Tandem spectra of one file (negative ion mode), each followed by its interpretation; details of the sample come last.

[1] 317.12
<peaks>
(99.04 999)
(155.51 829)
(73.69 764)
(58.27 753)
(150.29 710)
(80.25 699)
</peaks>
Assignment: Ion formula C14H21O8-; adduct and structure open. Another ion of the same compound would help confirm this. The spectrum may be mixed. Retention 27 s. CE 57.

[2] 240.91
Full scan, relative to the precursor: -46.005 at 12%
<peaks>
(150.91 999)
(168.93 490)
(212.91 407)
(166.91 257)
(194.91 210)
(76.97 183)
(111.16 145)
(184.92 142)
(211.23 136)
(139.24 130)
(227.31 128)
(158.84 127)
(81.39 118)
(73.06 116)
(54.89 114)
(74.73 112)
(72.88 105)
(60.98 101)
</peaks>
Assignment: Reads as inorganic or metal-containing ion. This scan alone may not settle the call. Retention 28 s. CE 57.

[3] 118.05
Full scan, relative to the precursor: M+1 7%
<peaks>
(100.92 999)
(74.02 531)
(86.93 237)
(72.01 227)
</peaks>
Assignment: Ion formula C4H8NO3-; adduct and structure open. This scan alone may not settle the call. Retention 28 s. CE 57.

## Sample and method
Mass spectrometer: Thermo Q Exactive HF hybrid Orbitrap
Study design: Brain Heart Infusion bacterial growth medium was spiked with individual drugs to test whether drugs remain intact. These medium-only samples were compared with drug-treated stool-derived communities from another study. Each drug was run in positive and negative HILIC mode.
Sample metadata: run type: blank
Study: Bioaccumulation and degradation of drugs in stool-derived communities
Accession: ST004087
